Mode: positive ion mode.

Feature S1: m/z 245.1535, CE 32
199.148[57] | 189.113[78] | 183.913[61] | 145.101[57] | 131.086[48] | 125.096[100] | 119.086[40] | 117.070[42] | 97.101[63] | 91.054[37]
Losses from the precursor: CH2O2 to 199.148. Fragments with one fitting formula: 145.101 C11H13+, 131.086 C10H11+, 125.096 C8H13O+, 119.086 C9H11+, 117.070 C9H9+, 97.101 C7H13+, 91.054 C7H7+. Often a marker: 91.054 (benzyl or tropylium); isomers are possible. The spectrum may be mixed. Elutes at 8.4 min.

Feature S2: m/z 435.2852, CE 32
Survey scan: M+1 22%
435.286[100] "precursor" | 390.264[30] "C23H36NO4+ (CH3NO lost)" | 306.206[6] "C18H28NO3+ (C6H11NO2 lost)" | 237.160[6] "C13H21N2O2+ (C11H18O3 lost)" | 223.144[2] "C12H19N2O2+" | 192.139[5] "C12H18NO+" | 178.124[2] "C11H16NO+" | 108.081[2] "C7H10N+" | 86.097[2] "C5H12N+" | 84.081[4] "C5H10N+"
Tentative composition C24H39N2O5+. Elutes at 8.4 min.

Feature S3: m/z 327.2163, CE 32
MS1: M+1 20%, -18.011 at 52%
304.133[100] | 291.194[52] | 273.185[89] "C18H25O2+ (3 H2O lost)" | 255.173[42] | 237.165[25] "C18H21+ (H10O5 lost)" | 233.152[31] | 145.101[37] "C11H13+ (C7H18O5 lost)" | 131.086[32] "C10H11+ (C8H20O5 lost)" | 98.984[27] | 95.085[32] "C7H11+"
Tentative composition C18H31O5+. Another ion of the same compound would help confirm this. Elutes at 8.4 min.

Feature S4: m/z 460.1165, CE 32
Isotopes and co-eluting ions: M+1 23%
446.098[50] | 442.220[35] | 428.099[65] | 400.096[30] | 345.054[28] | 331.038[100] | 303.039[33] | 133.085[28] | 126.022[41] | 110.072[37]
Losses from the precursor: C2H4O2 to 400.096. Elutes at 8.4 min.

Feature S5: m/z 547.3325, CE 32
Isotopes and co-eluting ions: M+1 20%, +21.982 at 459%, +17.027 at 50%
223.083[13] | 221.140[3] | 177.112[21] "C8H17O4+ from *CCOCCOCCOCCO" | 133.086[71] "C6H13O3+ from *CCOCCOCCO" | 131.070[4] | 117.091[2] | 110.071[9] | 89.060[100] "C4H9O2+ from *CCOCCO" | 87.044[11] "C4H7O2+" | 86.096[3]
[M+H]+ of C24H50O13, probably dodecaethylene glycol, OCCOCCOCCOCCOCCOCCOCCOCCOCCOCCOCCOCCO. Class: Organooxygen compounds. Elutes at 8.5 min.
Ranked candidates for C24H50O13 [M+H]+: dodecaethylene glycol, OCCOCCOCCOCCOCCOCCOCCOCCOCCOCCOCCOCCO, p=82% | none of these, p=18%

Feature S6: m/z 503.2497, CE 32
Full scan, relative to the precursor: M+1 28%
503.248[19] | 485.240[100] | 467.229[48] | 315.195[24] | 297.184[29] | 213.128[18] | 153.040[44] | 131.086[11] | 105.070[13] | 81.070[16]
Ranked ion formulas (unconfirmed): C25H35N4O7+ 0.58. The first would be C25H34N4O7 as [M+H]+. Under C25H35N4O7+: fragments: 485.240 C25H33N4O6+, 467.229 C25H31N4O5+, 315.195 C20H27O3+, 297.184 C20H25O2+, 213.128 C15H17O+, 131.086 C10H11+, 105.070 C8H9+, 81.070 C6H9+. Losses from the precursor: H2O to 485.240, 2 H2O to 467.229. Elutes at 8.5 min.

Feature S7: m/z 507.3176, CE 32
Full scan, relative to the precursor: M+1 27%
507.319[100] "precursor" | 489.308[10] "C26H41N4O5+ (H2O lost)" | 315.194[9] "C18H25N3O2+•" | 297.185[5] "C20H25O2+" | 175.119[10] "C6H15N4O2+" | 158.093[13] "C6H12N3O2+" | 116.071[4] "C5H10NO2+" | 112.087[5] "C5H10N3+" | 110.072[5] "C5H8N3+" | 70.065[9] "C4H8N+"
Ion C26H43N4O6+, likely [M+H]+ of C26H42N4O6; structure open. Elutes at 8.5 min.

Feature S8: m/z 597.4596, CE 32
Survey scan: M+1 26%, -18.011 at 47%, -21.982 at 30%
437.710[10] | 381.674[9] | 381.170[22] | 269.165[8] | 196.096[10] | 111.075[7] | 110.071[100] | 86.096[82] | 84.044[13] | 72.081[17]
Fragments with one fitting formula: 110.071 C5H8N3+, 86.096 C5H12N+, 84.044 C4H6NO+, 72.081 C4H10N+. Often a marker: 110.071 (histidine immonium), 86.096 (leucine or isoleucine immonium); isomers are possible. Elutes at 8.5 min.

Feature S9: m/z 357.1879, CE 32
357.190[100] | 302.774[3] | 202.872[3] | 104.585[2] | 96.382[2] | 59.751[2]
Tentative composition C16H30NaO7+. A better scan would help confirm this. Elutes at 8.5 min.

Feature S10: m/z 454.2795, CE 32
454.281[100] "precursor" | 436.263[5] | 411.881[4] | 338.196[32] "C18H28NO5+ (C6H12O2 lost)" | 294.169[14] | 292.191[5] "C17H26NO3+ (C7H14O4 lost)" | 276.157[4] | 248.166[5] "C15H22NO2+" | 99.080[4] "C6H11O+" | 81.070[11] "C6H9+"
Tentative composition C24H40NO7+. Elutes at 8.5 min.

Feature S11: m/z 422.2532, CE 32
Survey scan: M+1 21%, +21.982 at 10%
422.254[100] "precursor" | 404.245[5] | 306.170[56] "C17H24NO4+ (C6H12O2 lost)" | 260.164[7] "C16H22NO2+ (C7H14O4 lost)" | 233.142[5] | 180.102[5] "C10H14NO2+" | 179.094[18] "C10H13NO2+•" | 134.097[8] "C9H12N+" | 99.081[7] "C6H11O+" | 81.070[15] "C6H9+"
Tentative composition C23H36NO6+. Elutes at 8.5 min.

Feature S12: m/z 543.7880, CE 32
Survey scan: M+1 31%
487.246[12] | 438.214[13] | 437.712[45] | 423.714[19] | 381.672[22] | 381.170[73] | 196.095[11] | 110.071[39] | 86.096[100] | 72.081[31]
Fragments with one fitting formula: 110.071 C5H8N3+, 86.096 C5H12N+, 72.081 C4H10N+. Often a marker: 110.071 (histidine immonium), 86.096 (leucine or isoleucine immonium); isomers are possible. Elutes at 8.5 min.

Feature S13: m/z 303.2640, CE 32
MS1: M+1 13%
303.263[14] "precursor" | 279.689[1] | 184.170[100] "C11H22NO+ (C5H13NO2 lost)" | 127.112[5] "C8H15O+ (C8H20N2O2 lost)" | 120.102[3]
Tentatively CCCCCCCC(=O)NCCC[N+](C)(C)CC(O)CO (C16H35N2O3, [M]+). Elutes at 8.5 min.
Ranked candidates for C16H35N2O3 [M]+: CCCCCCCC(=O)NCCC[N+](C)(C)CC(O)CO, p=51% | none of these, p=49%

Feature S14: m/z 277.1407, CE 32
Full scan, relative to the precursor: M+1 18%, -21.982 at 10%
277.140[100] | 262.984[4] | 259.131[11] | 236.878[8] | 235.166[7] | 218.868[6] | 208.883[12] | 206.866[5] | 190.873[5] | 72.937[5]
Likely inorganic or metal-containing ion. A better scan would help confirm this. Elutes at 8.5 min.

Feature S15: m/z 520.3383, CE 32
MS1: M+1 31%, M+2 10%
520.339[100] "precursor" | 502.303[3] "C28H42N2O6+•" | 417.306[2] | 334.238[8] "C20H32NO3+ (C8H14N2O3 lost)" | 294.182[8] "C15H24N3O3+" | 280.164[4] | 110.072[4] "C5H8N3+" | 108.081[2] "C7H10N+" | 86.096[3] "C5H12N+" | 84.081[12] "C5H10N+"
Tentative composition C28H46N3O6+. Another ion of the same compound would help confirm this. Elutes at 8.5 min.

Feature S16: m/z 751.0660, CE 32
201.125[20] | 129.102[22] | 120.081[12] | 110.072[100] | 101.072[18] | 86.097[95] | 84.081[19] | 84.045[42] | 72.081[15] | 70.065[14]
Fragments with one fitting formula: 129.102 C6H13N2O+, 120.081 C8H10N+, 110.072 C5H8N3+, 101.072 C4H9N2O+, 86.097 C5H12N+, 84.081 C5H10N+, 84.045 C4H6NO+, 72.081 C4H10N+, 70.065 C4H8N+. Often a marker: 110.072 (histidine immonium), 86.097 (leucine or isoleucine immonium), 84.081 (lysine or pipecolate immonium); isomers are possible. The spectrum may be mixed. Elutes at 8.5 min.

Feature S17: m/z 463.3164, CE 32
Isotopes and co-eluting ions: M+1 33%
463.318[100] "precursor" | 418.295[23] "C25H40NO4+ (CH3NO lost)" | 334.243[8] | 203.104[8] "C8H15N2O4+" | 140.070[4] "C7H10NO2+" | 129.103[5] "C6H13N2O+" | 86.096[7] "C5H12N+" | 84.081[11] "C5H10N+" | 84.045[8] "C4H6NO+" | 74.060[7] "C3H8NO+"
Tentative composition C26H43N2O5+. A better scan would help confirm this. Elutes at 8.5 min.

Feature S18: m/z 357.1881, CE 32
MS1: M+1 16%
357.188[100] "precursor" | 339.177[1] "C16H28NaO6+ (H2O lost)" | 199.056[1]
Tentative composition C16H30NaO7+. A better scan would help confirm this. Elutes at 8.5 min.

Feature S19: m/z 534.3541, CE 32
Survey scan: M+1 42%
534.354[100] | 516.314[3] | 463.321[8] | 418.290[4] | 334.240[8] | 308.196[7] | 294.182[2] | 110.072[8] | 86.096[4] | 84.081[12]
Fragments with one fitting formula: 110.072 C5H8N3+, 86.096 C5H12N+, 84.081 C5H10N+. Often a marker: 110.072 (histidine immonium), 86.096 (leucine or isoleucine immonium), 84.081 (lysine or pipecolate immonium); isomers are possible. Elutes at 8.5 min.

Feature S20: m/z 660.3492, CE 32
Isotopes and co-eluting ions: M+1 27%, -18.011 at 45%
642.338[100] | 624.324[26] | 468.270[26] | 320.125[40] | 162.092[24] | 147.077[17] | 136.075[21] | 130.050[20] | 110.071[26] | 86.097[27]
Ranked ion formulas (unconfirmed): C33H45F3N7O4+ 0.68; C34H50N3O10+ 0.31. The first would be C33H44F3N7O4 as [M+H]+. Under C33H45F3N7O4+: peaks explained: 642.338 C33H43F3N7O3+, 147.077 C5H11N2O3+, 130.050 C5H8NO3+, 110.071 C5H8N3+, 86.097 C5H12N+. Losses from the precursor: H2O to 642.338. Elutes at 8.5 min.

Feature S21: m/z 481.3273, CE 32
463.320[42] | 426.277[20] | 419.858[18] | 201.123[98] "C9H17N2O3+" | 156.077[39] | 129.102[61] "C6H13N2O+" | 110.072[100] | 88.039[26] "C3H6NO2+" | 86.096[73] "C5H12N+" | 84.081[51] "C5H10N+"
Ion formula C26H45N2O6+; adduct and structure open. A better scan would help confirm this. The spectrum may be mixed. Elutes at 8.6 min.

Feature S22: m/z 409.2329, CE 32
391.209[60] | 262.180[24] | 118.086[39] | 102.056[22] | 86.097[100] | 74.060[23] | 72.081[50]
Fragments with one fitting formula: 118.086 C5H12NO2+, 86.097 C5H12N+, 74.060 C3H8NO+, 72.081 C4H10N+. Often a marker: 86.097 (leucine or isoleucine immonium); isomers are possible. The spectrum may be mixed. Elutes at 8.6 min.

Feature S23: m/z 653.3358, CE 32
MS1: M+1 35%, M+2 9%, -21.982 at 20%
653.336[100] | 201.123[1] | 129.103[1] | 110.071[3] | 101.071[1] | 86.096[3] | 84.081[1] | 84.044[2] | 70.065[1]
Fragments with one fitting formula: 110.071 C5H8N3+, 101.071 C4H9N2O+, 86.096 C5H12N+, 84.081 C5H10N+, 84.044 C4H6NO+, 70.065 C4H8N+. Often a marker: 110.071 (histidine immonium), 86.096 (leucine or isoleucine immonium), 84.081 (lysine or pipecolate immonium); isomers are possible. Elutes at 8.6 min.

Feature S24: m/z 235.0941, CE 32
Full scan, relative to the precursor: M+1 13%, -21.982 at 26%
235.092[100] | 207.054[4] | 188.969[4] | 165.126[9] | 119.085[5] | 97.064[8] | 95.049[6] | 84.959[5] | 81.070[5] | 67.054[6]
Fragments with one fitting formula: 119.085 C9H11+, 81.070 C6H9+, 67.054 C5H7+. Elutes at 8.6 min.

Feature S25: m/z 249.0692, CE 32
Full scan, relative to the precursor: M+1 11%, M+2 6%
249.068[93] "precursor" | 234.956[2] | 220.906[2] | 203.064[100] "C11H11N2S+ (CH2O2 lost)" | 202.896[1] | 188.970[1] | 174.900[1] | 170.959[1] | 84.961[1]
Ion C12H13N2O2S+, likely [M+H]+ of C12H12N2O2S; structure open. Elutes at 8.6 min.

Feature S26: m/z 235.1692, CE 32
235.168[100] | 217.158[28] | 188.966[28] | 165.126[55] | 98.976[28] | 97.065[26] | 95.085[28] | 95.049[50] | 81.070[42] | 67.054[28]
Ion formula C15H23O2+; adduct and structure open. The spectrum may be mixed. Elutes at 8.6 min.

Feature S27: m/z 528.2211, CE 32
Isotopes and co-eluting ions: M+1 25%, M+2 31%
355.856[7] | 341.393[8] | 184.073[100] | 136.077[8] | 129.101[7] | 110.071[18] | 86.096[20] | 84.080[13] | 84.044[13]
Fragments with one fitting formula: 110.071 C5H8N3+, 86.096 C5H12N+, 84.080 C5H10N+, 84.044 C4H6NO+. Often a marker: 110.071 (histidine immonium); isomers are possible. Elutes at 8.6 min.

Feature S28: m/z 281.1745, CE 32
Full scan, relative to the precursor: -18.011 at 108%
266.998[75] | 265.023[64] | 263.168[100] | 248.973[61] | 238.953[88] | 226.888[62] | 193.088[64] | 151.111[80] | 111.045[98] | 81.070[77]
Tentative composition C16H25O4+. Elutes at 8.6 min.

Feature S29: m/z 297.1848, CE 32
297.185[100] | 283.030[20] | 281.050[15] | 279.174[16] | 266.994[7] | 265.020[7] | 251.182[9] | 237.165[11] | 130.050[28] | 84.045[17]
Ion formula C20H25O2+; adduct and structure open. A better scan would help confirm this. The spectrum may be mixed. Elutes at 8.6 min.

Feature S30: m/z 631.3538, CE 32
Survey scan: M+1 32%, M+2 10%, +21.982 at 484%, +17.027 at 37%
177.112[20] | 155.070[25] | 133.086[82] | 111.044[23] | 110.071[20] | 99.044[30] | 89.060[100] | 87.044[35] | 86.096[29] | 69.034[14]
Fragments with one fitting formula: 133.086 C6H13O3+, 111.044 C6H7O2+, 99.044 C5H7O2+, 89.060 C4H9O2+, 87.044 C4H7O2+, 86.096 C5H12N+, 69.034 C4H5O+. Often a marker: 133.086 (polyethylene glycol unit), 89.060 (polyethylene glycol unit), 86.096 (leucine or isoleucine immonium); isomers are possible. Elutes at 8.6 min.

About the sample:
Mass spectrometer: Thermo Q Exactive HF-X Orbitrap
Run type: pooled QC
Run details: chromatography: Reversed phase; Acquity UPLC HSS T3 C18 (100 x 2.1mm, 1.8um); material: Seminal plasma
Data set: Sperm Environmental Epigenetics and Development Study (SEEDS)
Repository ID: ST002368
